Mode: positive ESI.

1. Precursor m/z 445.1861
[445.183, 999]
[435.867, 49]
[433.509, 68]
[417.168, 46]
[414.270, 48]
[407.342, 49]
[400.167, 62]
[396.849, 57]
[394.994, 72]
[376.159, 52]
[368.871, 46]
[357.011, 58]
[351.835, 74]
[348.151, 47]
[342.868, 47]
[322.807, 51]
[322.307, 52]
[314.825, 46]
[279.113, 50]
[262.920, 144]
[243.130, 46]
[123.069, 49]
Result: Ion formula probably C22H30NaO8+. This ion alone may not settle the call. RT = 188 s

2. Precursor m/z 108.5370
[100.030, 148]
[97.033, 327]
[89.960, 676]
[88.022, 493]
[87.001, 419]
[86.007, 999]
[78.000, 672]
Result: Likely inorganic or metal-containing ion. A better scan would help confirm this. RT = 190 s

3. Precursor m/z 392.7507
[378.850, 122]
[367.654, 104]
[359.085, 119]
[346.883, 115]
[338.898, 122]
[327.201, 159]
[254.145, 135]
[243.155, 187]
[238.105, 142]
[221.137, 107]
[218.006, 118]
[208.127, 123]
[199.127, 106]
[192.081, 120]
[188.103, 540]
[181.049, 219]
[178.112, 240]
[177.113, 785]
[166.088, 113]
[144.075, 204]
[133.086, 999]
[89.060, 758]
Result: No formula scored well. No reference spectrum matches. RT = 192 s

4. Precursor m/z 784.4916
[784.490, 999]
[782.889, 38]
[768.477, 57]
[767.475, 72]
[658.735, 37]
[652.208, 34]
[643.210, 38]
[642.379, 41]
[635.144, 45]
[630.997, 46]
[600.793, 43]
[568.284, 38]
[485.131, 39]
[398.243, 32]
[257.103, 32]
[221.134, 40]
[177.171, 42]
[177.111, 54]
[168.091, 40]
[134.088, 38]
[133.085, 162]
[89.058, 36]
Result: Ion formula probably C34H74NO18+. A better scan would help confirm this. RT = 193 s

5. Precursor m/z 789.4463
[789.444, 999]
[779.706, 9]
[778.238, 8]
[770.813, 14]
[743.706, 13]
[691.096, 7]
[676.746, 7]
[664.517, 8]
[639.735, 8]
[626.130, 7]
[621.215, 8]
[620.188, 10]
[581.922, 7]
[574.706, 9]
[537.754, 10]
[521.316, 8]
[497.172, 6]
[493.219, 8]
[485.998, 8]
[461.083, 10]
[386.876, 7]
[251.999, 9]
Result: Ion formula probably C34H70NaO18+. This ion alone may not settle the call. RT = 193 s

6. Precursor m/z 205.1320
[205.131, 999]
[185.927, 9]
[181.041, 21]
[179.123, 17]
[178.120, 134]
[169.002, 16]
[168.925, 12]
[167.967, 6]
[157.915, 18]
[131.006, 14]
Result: Ion formula C10H18N2NaO+; adduct and structure open. A better scan would help confirm this. RT = 195 s.
Peak formulas, by exact mass: 205.131 precursor; 178.120 C9H17NNaO+ (HCN lost)

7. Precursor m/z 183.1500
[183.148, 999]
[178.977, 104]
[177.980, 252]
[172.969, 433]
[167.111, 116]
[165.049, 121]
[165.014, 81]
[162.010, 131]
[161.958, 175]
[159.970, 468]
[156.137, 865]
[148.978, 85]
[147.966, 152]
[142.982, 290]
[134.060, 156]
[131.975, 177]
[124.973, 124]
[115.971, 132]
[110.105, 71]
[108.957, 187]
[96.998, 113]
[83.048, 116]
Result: Ion formula C10H19N2O+; adduct and structure open. A better scan would help confirm this. Much of the strong signal is not assigned to this ion. RT = 195 s

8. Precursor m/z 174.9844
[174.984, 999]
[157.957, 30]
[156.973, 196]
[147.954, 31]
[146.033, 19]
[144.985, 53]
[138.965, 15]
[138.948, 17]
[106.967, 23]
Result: Likely inorganic or metal-containing ion. A better scan would help confirm this. RT = 198 s

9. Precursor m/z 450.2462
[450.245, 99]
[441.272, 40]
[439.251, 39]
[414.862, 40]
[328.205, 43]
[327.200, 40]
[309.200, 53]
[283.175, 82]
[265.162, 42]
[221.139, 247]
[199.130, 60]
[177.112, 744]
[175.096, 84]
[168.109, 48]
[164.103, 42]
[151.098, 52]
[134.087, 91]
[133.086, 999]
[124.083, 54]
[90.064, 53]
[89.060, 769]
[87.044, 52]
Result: No formula scored well. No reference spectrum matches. RT = 201 s

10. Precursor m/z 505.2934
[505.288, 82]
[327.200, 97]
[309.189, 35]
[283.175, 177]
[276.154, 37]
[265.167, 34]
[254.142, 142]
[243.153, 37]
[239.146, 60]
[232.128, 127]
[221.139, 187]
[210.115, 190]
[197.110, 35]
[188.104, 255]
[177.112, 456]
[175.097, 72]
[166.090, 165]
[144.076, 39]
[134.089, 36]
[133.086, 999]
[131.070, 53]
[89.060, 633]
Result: Tentative formulas, best first: C25H46O8P+ 0.20. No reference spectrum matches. RT = 206 s

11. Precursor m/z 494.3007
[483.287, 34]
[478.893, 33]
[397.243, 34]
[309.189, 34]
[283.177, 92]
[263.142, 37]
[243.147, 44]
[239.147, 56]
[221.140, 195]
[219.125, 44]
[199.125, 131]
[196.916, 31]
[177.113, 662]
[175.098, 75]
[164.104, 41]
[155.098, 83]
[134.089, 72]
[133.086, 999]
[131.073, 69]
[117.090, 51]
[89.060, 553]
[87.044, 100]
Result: No formula scored well. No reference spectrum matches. RT = 206 s

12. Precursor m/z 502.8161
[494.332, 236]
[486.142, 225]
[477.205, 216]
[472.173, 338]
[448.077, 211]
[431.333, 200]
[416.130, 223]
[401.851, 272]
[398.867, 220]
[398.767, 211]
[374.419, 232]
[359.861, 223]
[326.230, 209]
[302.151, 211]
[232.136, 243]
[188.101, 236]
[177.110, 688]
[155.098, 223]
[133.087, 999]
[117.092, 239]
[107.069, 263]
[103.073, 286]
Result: No formula scored well. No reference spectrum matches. RT = 208 s

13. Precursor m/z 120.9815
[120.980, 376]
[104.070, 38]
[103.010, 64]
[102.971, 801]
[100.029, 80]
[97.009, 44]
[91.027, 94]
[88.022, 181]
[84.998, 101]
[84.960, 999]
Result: Likely inorganic or metal-containing ion. A better scan would help confirm this. RT = 209 s

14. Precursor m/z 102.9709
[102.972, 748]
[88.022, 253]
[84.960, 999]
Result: Likely inorganic or metal-containing ion. A better scan would help confirm this. RT = 220 s

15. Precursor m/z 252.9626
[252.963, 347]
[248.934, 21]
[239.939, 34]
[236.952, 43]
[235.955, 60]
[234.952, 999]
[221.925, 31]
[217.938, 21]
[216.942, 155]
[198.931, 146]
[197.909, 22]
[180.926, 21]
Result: Likely inorganic or metal-containing ion. RT = 223 s

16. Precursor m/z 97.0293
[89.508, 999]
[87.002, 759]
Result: Ion formula probably C5H5O2+. A better scan would help confirm this. RT = 237 s

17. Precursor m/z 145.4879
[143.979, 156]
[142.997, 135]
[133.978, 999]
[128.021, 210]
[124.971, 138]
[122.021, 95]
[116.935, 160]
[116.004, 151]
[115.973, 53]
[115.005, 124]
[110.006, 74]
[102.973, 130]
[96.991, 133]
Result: Likely inorganic or metal-containing ion. A better scan would help confirm this. RT = 238 s

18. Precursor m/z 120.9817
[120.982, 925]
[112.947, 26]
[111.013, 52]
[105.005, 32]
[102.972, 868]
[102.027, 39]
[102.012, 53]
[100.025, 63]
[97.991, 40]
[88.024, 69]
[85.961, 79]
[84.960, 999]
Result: Likely inorganic or metal-containing ion. A better scan would help confirm this. RT = 241 s

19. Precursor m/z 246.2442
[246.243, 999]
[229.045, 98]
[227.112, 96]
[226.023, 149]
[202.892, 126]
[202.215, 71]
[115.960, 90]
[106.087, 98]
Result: Ion formula probably C14H32NO2+. A better scan would help confirm this. RT = 242 s

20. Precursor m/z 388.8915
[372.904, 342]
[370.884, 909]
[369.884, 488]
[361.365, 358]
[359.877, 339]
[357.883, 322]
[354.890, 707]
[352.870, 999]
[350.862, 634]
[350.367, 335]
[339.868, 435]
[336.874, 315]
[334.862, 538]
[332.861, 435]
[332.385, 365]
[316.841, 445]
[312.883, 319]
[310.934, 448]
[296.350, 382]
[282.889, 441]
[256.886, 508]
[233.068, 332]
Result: Mass differences fit H2O to 370.884, 2 H2O to 352.870, 3 H2O to 334.862. No formula scored well. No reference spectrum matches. RT = 243 s

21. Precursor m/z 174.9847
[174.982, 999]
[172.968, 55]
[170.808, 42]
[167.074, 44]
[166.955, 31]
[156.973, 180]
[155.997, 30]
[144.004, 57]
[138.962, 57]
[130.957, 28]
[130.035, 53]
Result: Likely inorganic or metal-containing ion. A better scan would help confirm this. RT = 244 s

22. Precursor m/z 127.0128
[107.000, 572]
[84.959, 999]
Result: Likely inorganic or metal-containing ion. A better scan would help confirm this. RT = 244 s

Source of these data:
Organism or sample type: Homo sapiens
Acquired on: maXis
Sample metadata: method: C18 reverse phase, ESI positive, maXis; material: facial skin swab; clinical group: healthy; extract: ethanol-water 1:1
Study: Shiseido skin samples
